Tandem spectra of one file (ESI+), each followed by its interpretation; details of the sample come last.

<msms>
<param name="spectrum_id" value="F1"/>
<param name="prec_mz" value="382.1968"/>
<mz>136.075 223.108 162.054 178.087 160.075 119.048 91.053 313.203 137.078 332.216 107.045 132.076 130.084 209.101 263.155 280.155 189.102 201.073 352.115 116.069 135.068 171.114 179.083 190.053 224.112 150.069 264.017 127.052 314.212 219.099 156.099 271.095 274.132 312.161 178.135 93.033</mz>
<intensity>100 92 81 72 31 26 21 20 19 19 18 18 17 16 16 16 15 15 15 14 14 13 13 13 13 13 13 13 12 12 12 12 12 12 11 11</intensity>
<assignment>"C8H10NO+" "C11H15N2O3+" "C9H8NO2+" "C10H12NO2+" "C10H10NO+" "C8H7O+" "" "" "" "" "C2H7N2O3+" "C4H10N3O2+" "" "C8H17O6+" "" "C15H22NO4+" "C11H13N2O+" "" "" "" "" "C8H15N2O2+" "" "" "" "" "" "" "" "C8H15N2O5+" "" "" "" "" "C10H16N3+" "C6H5O+"</assignment>
</msms>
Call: Tentative composition C18H28N3O6+. It comes off at 2.7 min.
Possible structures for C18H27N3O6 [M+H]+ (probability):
Tyr-Ser-Leu, CC(C)CC(NC(=O)C(CO)NC(=O)C(N)Cc1ccc(O)cc1)C(=O)O: 22%
Ser-Tyr-Ile, CCC(C)C(NC(=O)C(Cc1ccc(O)cc1)NC(=O)C(N)CO)C(=O)O: 6%
Ser-Tyr-Leu, CC(C)CC(NC(=O)C(Cc1ccc(O)cc1)NC(=O)C(N)CO)C(=O)O: 6%
not listed: 66%

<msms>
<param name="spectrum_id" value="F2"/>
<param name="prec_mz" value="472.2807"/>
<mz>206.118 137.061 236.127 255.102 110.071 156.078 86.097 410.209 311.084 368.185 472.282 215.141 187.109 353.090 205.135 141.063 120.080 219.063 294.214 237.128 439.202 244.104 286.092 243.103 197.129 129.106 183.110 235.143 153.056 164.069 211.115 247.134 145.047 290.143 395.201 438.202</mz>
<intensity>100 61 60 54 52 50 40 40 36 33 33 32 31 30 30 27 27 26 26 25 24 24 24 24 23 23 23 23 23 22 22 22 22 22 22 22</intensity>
<assignment>"C12H16NO2+" "" "C13H18NO3+" "C16H15O3+" "C5H8N3+" "C6H10N3O2+" "C5H12N+" "C23H28N3O4+ (C3H10O lost)" "" "C22H26NO4+" "C26H38N3O5+ (precursor)" "" "C8H15N2O3+" "" "C12H17N2O+" "" "C8H10N+" "" "" "" "" "" "" "C15H15O3+" "C10H17N2O2+" "" "" "C13H19N2O2+" "C8H9O3+" "" "" "C15H19O3+" "" "" "" ""</assignment>
</msms>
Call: C26H38N3O5+; most likely C26H37N3O5 as [M+H]+. No structure assigned. Likely class: Phenols. A better scan would help confirm this. It comes off at 3.2 min.
Possible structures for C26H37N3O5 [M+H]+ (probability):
COc1cc(CCC(=O)NCCCCNCCCNC(=O)CCc2ccc(O)cc2)ccc1O (in silico): 14%
not listed: 86%

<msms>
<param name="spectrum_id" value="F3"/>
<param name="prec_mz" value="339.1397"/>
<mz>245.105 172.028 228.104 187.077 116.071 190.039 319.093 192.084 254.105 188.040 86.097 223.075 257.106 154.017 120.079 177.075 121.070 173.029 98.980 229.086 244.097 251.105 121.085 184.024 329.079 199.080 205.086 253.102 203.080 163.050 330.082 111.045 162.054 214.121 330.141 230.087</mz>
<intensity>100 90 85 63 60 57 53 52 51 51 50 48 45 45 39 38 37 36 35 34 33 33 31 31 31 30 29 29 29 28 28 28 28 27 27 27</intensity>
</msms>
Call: Small ions: 121.085 C5H13O3+, 116.071 C5H10NO2+, 111.045 C6H7O2+, 86.097 C5H12N+. No confident formula. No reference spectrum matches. It comes off at 3.4 min.

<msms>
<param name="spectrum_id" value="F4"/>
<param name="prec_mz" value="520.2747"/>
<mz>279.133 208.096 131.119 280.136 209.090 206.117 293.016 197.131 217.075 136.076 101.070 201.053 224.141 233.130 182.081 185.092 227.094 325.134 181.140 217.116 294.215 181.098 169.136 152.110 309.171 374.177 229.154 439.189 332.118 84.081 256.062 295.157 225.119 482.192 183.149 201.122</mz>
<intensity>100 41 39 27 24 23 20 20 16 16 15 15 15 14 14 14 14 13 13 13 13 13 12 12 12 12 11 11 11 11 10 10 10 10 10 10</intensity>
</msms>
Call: Small ions: 136.076 C8H10NO+, 101.070 C4H9N2O+, 84.081 C5H10N+. No confident formula. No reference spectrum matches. It comes off at 2.7 min.

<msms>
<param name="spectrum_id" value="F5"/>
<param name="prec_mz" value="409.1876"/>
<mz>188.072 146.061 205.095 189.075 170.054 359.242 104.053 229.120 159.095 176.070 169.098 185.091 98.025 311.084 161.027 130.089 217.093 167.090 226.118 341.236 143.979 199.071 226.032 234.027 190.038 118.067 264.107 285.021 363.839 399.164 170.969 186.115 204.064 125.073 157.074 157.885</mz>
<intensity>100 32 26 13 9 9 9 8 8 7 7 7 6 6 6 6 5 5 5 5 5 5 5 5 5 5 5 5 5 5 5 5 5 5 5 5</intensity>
<assignment>"C11H10NO2+" "C9H8NO+" "" "" "" "" "" "C10H17N2O4+" "" "C10H10NO2+" "C8H13N2O2+" "C8H13N2O3+" "C4H4NO2+" "" "" "" "C7H13N4O4+" "" "C10H16N3O3+" "" "" "C8H11N2O4+" "" "" "" "" "" "" "" "" "" "" "" "" "" ""</assignment>
</msms>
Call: C22H25N4O4+; most likely C22H24N4O4 as [M+H]+. No structure assigned. It comes off at 0.9 min.

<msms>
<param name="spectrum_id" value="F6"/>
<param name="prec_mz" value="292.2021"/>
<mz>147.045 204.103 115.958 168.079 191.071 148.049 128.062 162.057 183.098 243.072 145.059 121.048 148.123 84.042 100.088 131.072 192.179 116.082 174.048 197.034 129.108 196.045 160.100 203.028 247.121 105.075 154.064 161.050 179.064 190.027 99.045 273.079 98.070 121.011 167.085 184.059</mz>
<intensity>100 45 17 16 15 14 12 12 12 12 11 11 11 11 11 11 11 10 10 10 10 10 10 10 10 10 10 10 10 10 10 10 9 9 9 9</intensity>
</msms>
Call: Tentative formulas, best first: C16H26N3O2+ (score 0.09, explains 42%). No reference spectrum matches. It comes off at 3.3 min.

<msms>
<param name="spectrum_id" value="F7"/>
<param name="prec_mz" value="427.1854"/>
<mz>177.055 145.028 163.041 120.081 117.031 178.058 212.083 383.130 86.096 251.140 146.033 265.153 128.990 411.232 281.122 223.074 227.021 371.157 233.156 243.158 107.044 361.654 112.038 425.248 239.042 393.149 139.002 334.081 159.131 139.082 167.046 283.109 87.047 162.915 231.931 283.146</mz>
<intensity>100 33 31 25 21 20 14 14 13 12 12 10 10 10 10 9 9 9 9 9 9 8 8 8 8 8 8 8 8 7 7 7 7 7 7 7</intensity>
<assignment>"C10H9O3+" "C9H5O2+" "" "C8H10N+" "" "" "" "" "C5H12N+" "C13H19N2O3+" "" "" "" "" "" "C15H11O2+" "" "" "" "" "" "" "" "" "" "" "" "" "" "" "C7H7N2O3+" "C16H15N2O3+" "" "" "" ""</assignment>
</msms>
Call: C23H27N2O6+; most likely C23H26N2O6 as [M+H]+. No structure assigned. It comes off at 3.8 min.
Possible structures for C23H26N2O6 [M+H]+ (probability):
COc1cc(C=CC(=O)NCCCNC(=O)C=Cc2ccc(O)c(OC)c2)ccc1O: 8%
COc1ccc(C=CC(=O)NCCCNC(=O)C=Cc2ccc(OC)c(O)c2)cc1O: 4%
not listed: 88%

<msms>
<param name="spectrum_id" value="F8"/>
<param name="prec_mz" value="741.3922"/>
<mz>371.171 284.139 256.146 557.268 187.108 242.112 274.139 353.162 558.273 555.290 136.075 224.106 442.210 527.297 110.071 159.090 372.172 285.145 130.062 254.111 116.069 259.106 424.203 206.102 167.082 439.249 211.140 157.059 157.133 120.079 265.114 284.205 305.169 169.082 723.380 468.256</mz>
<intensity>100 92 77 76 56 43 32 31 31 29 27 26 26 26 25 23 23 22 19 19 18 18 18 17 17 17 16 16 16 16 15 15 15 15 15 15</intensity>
<assignment>"" "C16H18N3O2+" "" "" "C8H15N2O3+" "" "" "" "" "" "C8H10NO+" "C15H14NO+" "" "" "C5H8N3+" "" "" "" "C4H8N3O2+" "C6H16N5O6+" "" "" "C15H30N5O9+" "" "C8H11N2O2+" "" "" "" "" "" "" "C8H26N7O4+" "" "" "C36H51N8O8+ (H2O lost)" ""</assignment>
</msms>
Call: C36H53N8O9+; most likely C36H52N8O9 as [M+H]+. No structure assigned. Likely class: Polypeptides. It comes off at 3.6 min.

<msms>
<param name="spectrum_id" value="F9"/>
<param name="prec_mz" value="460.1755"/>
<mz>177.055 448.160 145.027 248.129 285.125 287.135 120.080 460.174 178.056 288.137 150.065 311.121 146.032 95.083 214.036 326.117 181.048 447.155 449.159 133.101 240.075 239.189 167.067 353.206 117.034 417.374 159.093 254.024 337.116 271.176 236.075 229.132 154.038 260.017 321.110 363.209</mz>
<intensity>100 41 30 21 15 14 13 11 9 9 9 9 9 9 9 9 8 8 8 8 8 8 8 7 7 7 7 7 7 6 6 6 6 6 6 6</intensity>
<assignment>"C10H9O3+" "" "C9H5O2+" "C14H18NO3+" "" "" "C8H10N+" "C27H26NO6+ (precursor)" "" "C20H18NO+" "" "" "" "" "" "C22H16NO2+" "C9H9O4+" "" "" "C10H13+" "" "" "" "" "C8H5O+" "" "" "" "" "" "" "" "" "" "C20H17O4+" ""</assignment>
</msms>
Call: Tentative composition C27H26NO6+. It comes off at 4.1 min.

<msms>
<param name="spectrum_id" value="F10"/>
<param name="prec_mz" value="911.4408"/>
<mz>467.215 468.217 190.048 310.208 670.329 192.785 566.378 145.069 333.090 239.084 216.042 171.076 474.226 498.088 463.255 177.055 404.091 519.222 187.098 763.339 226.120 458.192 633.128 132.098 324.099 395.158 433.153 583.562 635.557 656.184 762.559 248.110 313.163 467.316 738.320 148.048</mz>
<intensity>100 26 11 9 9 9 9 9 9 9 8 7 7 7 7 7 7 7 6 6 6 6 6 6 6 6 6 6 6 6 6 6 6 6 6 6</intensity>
<assignment>"" "" "C8H9NNaO3+" "C14H29N3NaO3+" "" "" "" "" "" "" "C13H7NNaO+" "C7H11N2O3+" "" "" "" "C10H9O3+" "" "" "" "" "" "" "" "" "" "" "" "" "" "C32H31N3NaO11+" "" "C8H19NNaO6+" "" "" "" "C5H7N3NaO+"</assignment>
</msms>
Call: Tentative composition C48H64N4NaO12+. This ion alone may not settle the call. It comes off at 3.7 min.

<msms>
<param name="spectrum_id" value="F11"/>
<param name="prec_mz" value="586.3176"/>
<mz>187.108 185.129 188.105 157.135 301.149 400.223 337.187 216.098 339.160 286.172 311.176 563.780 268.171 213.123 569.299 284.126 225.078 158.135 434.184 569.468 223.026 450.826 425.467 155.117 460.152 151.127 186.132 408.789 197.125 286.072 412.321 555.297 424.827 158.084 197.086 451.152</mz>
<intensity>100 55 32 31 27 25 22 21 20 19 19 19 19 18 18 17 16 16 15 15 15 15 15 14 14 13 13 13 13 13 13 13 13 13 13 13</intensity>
<assignment>"C8H15N2O3+" "C9H17N2O2+" "" "C8H17N2O+" "" "C22H30N3O4+" "" "" "C10H23N6O7+" "C8H24N5O6+" "C19H23N2O2+" "" "C18H22NO+" "C10H17N2O3+" "" "" "" "" "" "" "" "" "" "" "" "" "" "" "C5H17N4O4+" "" "" "" "" "" "" ""</assignment>
</msms>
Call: C25H44N7O9+; most likely C25H43N7O9 as [M+H]+. No structure assigned. A better scan would help confirm this. It comes off at 2.3 min.

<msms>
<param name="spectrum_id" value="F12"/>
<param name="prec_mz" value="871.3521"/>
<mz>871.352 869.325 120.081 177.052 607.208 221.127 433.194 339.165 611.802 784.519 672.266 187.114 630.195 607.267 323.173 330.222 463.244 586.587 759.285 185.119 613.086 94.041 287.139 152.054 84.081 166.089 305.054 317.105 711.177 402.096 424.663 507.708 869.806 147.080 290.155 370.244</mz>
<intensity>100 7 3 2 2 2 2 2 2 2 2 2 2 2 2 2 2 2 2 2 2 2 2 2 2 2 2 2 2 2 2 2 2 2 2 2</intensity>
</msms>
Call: Small ions: 120.081 C8H10N+, 84.081 C5H10N+. No confident formula. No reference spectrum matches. It comes off at 4.4 min.

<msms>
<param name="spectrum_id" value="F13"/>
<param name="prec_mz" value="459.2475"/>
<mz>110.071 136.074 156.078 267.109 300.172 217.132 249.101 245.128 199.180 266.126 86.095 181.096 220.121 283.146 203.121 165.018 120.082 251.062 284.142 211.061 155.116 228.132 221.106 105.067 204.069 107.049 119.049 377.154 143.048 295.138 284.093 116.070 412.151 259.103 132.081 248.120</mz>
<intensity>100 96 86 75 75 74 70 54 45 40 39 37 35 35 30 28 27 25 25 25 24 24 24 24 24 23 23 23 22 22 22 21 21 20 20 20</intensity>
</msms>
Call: Small ions: 132.081 C9H10N+, 120.082 C8H10N+, 116.070 C5H10NO2+, 86.095 C5H12N+. No confident formula. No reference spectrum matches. It comes off at 3.5 min.

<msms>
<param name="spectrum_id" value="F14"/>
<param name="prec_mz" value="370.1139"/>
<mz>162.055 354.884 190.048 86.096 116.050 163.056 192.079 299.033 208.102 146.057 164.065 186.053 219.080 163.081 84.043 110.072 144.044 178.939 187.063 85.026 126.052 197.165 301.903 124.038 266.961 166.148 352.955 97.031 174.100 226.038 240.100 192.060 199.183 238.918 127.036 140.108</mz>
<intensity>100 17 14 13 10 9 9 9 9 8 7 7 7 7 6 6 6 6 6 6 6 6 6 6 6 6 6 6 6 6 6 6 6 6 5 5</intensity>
<assignment>"C9H8NO2+" "" "" "C5H12N+" "C8H6N+" "" "C14H10N+" "" "" "" "" "" "" "" "C4H6NO+" "" "C9H6NO+" "" "" "" "" "" "" "C6H6NO2+" "" "" "" "" "" "" "" "" "" "" "" "C8H14NO+"</assignment>
</msms>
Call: Tentative composition C16H20NO9+. A better scan would help confirm this. It comes off at 1.3 min.

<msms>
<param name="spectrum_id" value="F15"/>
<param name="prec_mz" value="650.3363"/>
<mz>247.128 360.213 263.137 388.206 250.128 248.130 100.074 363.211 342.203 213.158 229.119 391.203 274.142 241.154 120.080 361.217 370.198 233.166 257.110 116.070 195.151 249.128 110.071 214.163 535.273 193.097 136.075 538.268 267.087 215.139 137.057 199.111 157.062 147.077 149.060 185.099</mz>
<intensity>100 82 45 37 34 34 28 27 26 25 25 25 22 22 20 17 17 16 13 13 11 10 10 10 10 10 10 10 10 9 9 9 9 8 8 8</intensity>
<assignment>"C10H19N2O5+" "C16H30N3O6+" "" "" "" "" "" "" "C16H28N3O5+" "" "C10H17N2O4+" "C12H31N4O10+" "" "" "C8H10N+" "" "C17H28N3O6+" "C14H21N2O+" "C6H17N4O7+" "C5H10NO2+" "C11H19N2O+" "C18H17O+" "C5H8N3+" "" "C26H39N4O8+" "C10H13N2O2+" "C8H10NO+" "" "" "C10H19N2O3+" "" "C14H15O+" "C6H9N2O3+" "C5H11N2O3+" "C9H9O2+" ""</assignment>
</msms>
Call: C31H48N5O10+; most likely C31H47N5O10 as [M+H]+. No structure assigned. Likely class: Carboxylic acids and derivatives. It comes off at 3.6 min.

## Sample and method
Organism or sample type: Mus musculus
Acquired on: maXis
Method: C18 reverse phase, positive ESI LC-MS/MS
Treatment: GOS in drinking water
Treatment stage: Treatment
Material: feces
Time: day of treatment: d1
MassIVE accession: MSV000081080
